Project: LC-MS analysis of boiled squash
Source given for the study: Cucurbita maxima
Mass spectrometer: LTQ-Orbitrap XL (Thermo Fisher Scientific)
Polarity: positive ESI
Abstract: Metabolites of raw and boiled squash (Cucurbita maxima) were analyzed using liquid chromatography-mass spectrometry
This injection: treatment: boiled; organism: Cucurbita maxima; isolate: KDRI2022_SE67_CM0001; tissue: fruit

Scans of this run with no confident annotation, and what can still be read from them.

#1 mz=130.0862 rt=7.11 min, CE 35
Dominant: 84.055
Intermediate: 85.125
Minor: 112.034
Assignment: Best ion formula, uncertain: C6H12NO2+. This scan alone may not settle the call. Some main peaks are unassigned, so the spectrum may be mixed.

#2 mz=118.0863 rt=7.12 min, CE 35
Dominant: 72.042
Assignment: Best ion formula, uncertain: C5H12NO2+. This scan alone may not settle the call. Some main peaks are unassigned, so the spectrum may be mixed.

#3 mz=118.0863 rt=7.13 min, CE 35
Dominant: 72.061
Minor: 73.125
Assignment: Best ion formula, uncertain: C5H12NO2+. This scan alone may not settle the call. Some main peaks are unassigned, so the spectrum may be mixed.

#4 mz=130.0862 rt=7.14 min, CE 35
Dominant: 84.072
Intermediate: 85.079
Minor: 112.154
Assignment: Ion formula C6H12NO2+; adduct and structure open. Some main peaks are unassigned, so the spectrum may be mixed.

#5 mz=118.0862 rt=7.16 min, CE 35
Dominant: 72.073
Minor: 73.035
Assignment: Best ion formula, uncertain: C5H12NO2+. This scan alone may not settle the call. Some main peaks are unassigned, so the spectrum may be mixed.

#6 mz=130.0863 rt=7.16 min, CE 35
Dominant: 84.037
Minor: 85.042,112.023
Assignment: Best ion formula, uncertain: C6H12NO2+. Some main peaks are unassigned, so the spectrum may be mixed.

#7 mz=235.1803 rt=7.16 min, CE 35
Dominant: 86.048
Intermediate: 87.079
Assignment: Best ion formula, uncertain: C14H23N2O+. (p = 0.66)

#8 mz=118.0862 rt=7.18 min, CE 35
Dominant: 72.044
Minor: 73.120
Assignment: Best ion formula, uncertain: C5H12NO2+. This scan alone may not settle the call. (p = 0.86).
Annotated peaks: m/z 72.044 C3H6NO+ (loss of C2H6O)

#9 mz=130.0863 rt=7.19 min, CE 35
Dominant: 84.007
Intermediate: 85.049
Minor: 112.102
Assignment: Best ion formula, uncertain: C6H12NO2+. Some main peaks are unassigned, so the spectrum may be mixed.

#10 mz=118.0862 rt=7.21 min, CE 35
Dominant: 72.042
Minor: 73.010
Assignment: Best ion formula, uncertain: C5H12NO2+. This scan alone may not settle the call. Some main peaks are unassigned, so the spectrum may be mixed.

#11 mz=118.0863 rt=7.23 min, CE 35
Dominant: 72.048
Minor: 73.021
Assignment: Best ion formula, uncertain: C5H12NO2+. This scan alone may not settle the call. Some main peaks are unassigned, so the spectrum may be mixed.

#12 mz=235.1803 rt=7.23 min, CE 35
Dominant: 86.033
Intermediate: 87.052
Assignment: Best ion formula, uncertain: C14H23N2O+. Some main peaks are unassigned, so the spectrum may be mixed.

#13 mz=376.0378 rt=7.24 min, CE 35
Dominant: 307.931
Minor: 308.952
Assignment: Best ion formula, uncertain: C15H17Cl3N3O2+. This scan alone may not settle the call. Some main peaks are unassigned, so the spectrum may be mixed.

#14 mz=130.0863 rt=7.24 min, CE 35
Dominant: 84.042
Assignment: Best ion formula, uncertain: C6H12NO2+. This scan alone may not settle the call. Some main peaks are unassigned, so the spectrum may be mixed.

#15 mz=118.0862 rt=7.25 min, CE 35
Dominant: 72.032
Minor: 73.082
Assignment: Best ion formula, uncertain: C5H12NO2+. This scan alone may not settle the call. Some main peaks are unassigned, so the spectrum may be mixed.
